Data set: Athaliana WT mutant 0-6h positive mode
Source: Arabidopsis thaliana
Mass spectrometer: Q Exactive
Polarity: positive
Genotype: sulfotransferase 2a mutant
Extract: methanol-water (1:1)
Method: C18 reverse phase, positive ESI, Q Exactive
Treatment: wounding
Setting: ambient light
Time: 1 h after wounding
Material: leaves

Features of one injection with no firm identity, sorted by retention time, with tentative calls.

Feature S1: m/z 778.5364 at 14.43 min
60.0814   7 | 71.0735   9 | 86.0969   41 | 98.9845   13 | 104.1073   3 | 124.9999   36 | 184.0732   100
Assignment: Tentative composition C42H78NNaO8P+. Likely class: Glycerophospholipids. This ion alone may not settle the call. (p = 0.86).
Fragment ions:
  60.0814 C3H10N+
  86.0969 C5H12N+

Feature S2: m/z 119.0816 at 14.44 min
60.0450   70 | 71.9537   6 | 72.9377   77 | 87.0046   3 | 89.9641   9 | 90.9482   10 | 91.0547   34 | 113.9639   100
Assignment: Tentative composition C4H11N2O2+. Much of the strong signal is not assigned to this ion.

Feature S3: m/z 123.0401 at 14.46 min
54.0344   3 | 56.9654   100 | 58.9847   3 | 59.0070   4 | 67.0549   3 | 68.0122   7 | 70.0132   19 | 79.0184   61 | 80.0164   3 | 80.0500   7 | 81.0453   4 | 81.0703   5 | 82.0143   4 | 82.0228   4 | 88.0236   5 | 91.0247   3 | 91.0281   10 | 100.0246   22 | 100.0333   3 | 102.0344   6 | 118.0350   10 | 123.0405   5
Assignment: No confident match or formula.

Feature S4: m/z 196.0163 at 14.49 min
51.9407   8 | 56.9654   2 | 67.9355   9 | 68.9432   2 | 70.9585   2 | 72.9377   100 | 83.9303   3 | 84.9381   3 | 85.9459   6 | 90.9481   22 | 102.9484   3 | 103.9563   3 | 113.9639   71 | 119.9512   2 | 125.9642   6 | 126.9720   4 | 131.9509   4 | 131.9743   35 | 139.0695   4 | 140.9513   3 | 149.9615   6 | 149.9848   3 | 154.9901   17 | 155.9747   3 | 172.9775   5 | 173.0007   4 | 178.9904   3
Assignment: Likely inorganic or metal-containing ion. (p = 0.80)

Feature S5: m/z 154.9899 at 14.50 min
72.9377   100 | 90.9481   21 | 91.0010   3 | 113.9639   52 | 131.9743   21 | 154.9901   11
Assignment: Likely inorganic or metal-containing ion. (p = 0.80)

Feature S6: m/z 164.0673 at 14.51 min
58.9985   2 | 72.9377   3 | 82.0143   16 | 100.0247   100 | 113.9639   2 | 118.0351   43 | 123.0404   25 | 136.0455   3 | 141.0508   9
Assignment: Reads as magnesium adduct ion (MgC6H10N3O+). (p = 0.56)

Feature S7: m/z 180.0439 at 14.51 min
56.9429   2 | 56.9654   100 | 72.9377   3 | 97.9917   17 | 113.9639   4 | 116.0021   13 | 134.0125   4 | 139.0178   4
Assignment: Reads as calcium adduct ion (CaC6H10N3O+). (p = 0.77)

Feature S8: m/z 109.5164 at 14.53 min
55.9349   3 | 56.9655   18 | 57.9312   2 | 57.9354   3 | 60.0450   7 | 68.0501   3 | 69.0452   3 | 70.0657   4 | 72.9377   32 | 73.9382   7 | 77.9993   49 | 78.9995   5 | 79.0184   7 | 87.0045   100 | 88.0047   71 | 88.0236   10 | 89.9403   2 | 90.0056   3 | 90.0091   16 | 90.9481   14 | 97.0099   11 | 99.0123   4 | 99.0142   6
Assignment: No confident match or formula.

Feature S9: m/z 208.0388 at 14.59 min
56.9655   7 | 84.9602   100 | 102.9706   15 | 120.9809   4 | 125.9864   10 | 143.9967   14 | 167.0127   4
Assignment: Likely inorganic or metal-containing ion. (p = 0.80)

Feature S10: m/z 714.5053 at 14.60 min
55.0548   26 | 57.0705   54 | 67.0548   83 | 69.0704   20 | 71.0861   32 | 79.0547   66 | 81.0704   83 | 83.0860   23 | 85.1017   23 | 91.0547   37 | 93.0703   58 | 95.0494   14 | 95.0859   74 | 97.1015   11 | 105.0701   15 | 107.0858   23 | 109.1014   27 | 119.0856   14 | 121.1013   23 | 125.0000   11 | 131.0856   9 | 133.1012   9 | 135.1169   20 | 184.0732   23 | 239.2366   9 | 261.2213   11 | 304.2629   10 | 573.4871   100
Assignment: Ion formula C39H73NO8P+; adduct and structure open. Likely class: Glycerophospholipids. (p = 1.00).
Fragment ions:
  55.0548 C4H7+
  57.0705 C4H9+
  67.0548 C5H7+
  69.0704 C5H9+
  71.0861 C5H11+
  79.0547 C6H7+
  81.0704 C6H9+
  83.0860 C6H11+
  85.1017 C6H13+
  91.0547 C7H7+
  93.0703 C7H9+
  95.0494 C6H7O+
  95.0859 C7H11+
  97.1015 C7H13+
  105.0701 C8H9+
  107.0858 C8H11+
  109.1014 C8H13+
  119.0856 C9H11+
  121.1013 C9H13+
  125.0000 C2H6O4P+
  131.0856 C10H11+
  133.1012 C10H13+
  135.1169 C10H15+
  184.0732 C5H15NO4P+
  239.2366 C16H31O+
  261.2213 C18H29O+

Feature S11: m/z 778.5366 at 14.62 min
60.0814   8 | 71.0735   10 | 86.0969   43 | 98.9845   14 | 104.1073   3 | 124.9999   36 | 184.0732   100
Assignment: Tentative composition C42H78NNaO8P+. This ion alone may not settle the call. (p = 0.82).
Fragment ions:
  60.0814 C3H10N+
  86.0969 C5H12N+

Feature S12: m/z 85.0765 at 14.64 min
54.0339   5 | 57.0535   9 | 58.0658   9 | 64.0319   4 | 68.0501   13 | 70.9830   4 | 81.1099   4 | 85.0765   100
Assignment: C4H9N2+; most likely C4H8N2 as [M+H]+. No structure assigned. (p = 0.78).
Fragment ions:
  54.0339 C3H4N+ (loss of CH5N)
  58.0658 C3H8N+ (loss of HCN)
  68.0501 C4H6N+ (loss of NH3)
  85.0765 C4H9N2+ precursor

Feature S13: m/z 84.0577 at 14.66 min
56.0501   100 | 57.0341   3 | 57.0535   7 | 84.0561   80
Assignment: C3H6N3+; most likely C3H5N3 as [M+H]+. No structure assigned.

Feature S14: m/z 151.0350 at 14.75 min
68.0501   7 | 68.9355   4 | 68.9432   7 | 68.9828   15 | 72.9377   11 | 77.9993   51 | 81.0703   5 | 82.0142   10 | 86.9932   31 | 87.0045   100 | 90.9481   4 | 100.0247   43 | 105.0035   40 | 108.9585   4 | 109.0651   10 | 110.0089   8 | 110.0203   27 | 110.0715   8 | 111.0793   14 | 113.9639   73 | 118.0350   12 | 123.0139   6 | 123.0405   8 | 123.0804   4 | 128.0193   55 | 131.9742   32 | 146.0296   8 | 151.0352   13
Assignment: Unassigned.

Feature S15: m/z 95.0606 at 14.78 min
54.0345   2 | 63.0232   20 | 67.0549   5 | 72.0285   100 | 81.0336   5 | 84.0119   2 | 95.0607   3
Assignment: Ion formula C5H7N2+; adduct and structure open. This scan alone may not settle the call. Much of the strong signal is not assigned to this ion.
